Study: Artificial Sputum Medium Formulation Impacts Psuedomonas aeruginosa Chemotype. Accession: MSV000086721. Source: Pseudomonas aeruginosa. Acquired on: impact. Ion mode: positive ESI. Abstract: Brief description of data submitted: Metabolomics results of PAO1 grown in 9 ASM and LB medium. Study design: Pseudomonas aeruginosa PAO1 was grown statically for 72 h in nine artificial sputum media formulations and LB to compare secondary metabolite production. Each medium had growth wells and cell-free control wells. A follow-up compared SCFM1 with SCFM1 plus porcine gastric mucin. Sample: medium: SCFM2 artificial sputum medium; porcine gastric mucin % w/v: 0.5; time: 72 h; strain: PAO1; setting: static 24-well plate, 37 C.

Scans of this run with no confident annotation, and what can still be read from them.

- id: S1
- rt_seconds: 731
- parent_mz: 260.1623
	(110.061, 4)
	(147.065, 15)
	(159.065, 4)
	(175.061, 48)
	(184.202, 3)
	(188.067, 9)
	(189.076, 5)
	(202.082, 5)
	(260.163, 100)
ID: Tentative composition C16H22NO2+. A better scan would help confirm this.

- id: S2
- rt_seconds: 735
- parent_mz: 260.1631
	(161.046, 3)
	(175.062, 22) "C10H9NO2+•"
	(176.067, 9)
	(184.022, 2)
	(188.069, 13) "C11H10NO2+ loss of C5H12"
	(189.083, 3)
	(260.163, 100) "C16H22NO2+ (precursor)"
ID: Tentatively 2-heptyl-3-hydroxy-4(1H)-Quinolone, CCCCCCCc1nc2ccccc2c(O)c1O (C16H21NO2, [M+H]+).
Structure candidates for C16H21NO2 [M+H]+, most likely first: 0.60 2-heptyl-3-hydroxy-4(1H)-Quinolone, CCCCCCCc1nc2ccccc2c(O)c1O | 0.05 2-heptan-2-yl-3-hydroxy-1H-quinolin-4-one, CCCCCC(C)c1[nH]c2ccccc2c(=O)c1O | 0.35 something else

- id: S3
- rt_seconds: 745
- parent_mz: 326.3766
	(87.043, 1)
	(123.115, 3)
	(138.069, 2)
	(157.084, 1)
	(184.207, 2)
	(186.222, 22) "C12H28N+"
	(187.226, 1)
	(243.155, 1)
	(245.953, 3)
	(272.191, 1)
	(326.376, 100) "C22H48N+ (precursor)"
ID: [M]+ of C22H48N; a weak lead is Didecyl-dimethylammonium, CCCCCCCCCC[N+](C)(C)CCCCCCCCCC or something close to it.
Structure candidates for C22H48N [M]+, most likely first: 0.62 Didecyl-dimethylammonium, CCCCCCCCCC[N+](C)(C)CCCCCCCCCC | 0.38 something else

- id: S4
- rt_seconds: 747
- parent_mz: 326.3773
	(97.066, 1)
	(149.087, 1)
	(164.081, 1)
	(184.207, 2)
	(186.220, 21) "C12H28N+"
	(187.223, 3)
	(194.109, 1)
	(205.154, 2)
	(239.170, 2)
	(255.122, 1)
	(326.378, 100) "C22H48N+ (precursor)"
ID: [M]+ of C22H48N; a weak lead is Didecyl-dimethylammonium, CCCCCCCCCC[N+](C)(C)CCCCCCCCCC or something close to it. Likely class: Organonitrogen compounds.
Structure candidates for C22H48N [M]+, most likely first: 0.62 Didecyl-dimethylammonium, CCCCCCCCCC[N+](C)(C)CCCCCCCCCC | 0.38 something else

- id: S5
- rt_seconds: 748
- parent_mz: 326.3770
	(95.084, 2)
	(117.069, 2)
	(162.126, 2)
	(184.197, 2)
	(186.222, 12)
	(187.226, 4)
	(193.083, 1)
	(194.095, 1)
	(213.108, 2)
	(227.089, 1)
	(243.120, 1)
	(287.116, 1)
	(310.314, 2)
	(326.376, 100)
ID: [M]+ of C22H48N; a weak lead is Didecyl-dimethylammonium, CCCCCCCCCC[N+](C)(C)CCCCCCCCCC or something close to it.

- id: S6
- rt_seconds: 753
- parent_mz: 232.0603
	(100.076, 6) "C5H10NO+ methylene-morpholinium"
	(107.968, 5)
	(124.087, 5)
	(128.107, 12) "C7H14NO+"
	(144.993, 27) "C3H6NaO3S+ loss of C4H9NO"
	(145.997, 9)
	(147.997, 4)
	(190.096, 4)
	(191.993, 4)
	(232.061, 100) "C7H15NNaO4S+ (precursor)"
ID: Likely 3[N-Morpholino]propane sulfonic acid, O=S(=O)(O)CCCN1CCOCC1 (C7H15NO4S, [M+Na]+). A better scan would help confirm this.
Structure candidates for C7H15NO4S [M+Na]+, most likely first: 0.87 3[N-Morpholino]propane sulfonic acid, O=S(=O)(O)CCCN1CCOCC1 | 0.13 something else

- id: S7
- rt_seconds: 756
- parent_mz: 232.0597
	(86.094, 5)
	(100.075, 6) "C5H10NO+ methylene-morpholinium"
	(122.073, 3)
	(128.109, 6)
	(144.992, 21) "C3H6NaO3S+ loss of C4H9NO"
	(160.963, 3)
	(170.965, 3)
	(230.208, 3)
	(232.060, 100) "C7H15NNaO4S+ (precursor)"
ID: Likely 3[N-Morpholino]propane sulfonic acid, O=S(=O)(O)CCCN1CCOCC1 (C7H15NO4S, [M+Na]+). A better scan would help confirm this.
Structure candidates for C7H15NO4S [M+Na]+, most likely first: 0.87 3[N-Morpholino]propane sulfonic acid, O=S(=O)(O)CCCN1CCOCC1 | 0.13 something else

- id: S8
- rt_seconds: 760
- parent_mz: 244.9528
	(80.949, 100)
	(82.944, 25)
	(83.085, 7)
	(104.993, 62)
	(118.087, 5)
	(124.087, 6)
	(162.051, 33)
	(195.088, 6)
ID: Likely inorganic or metal-containing ion.
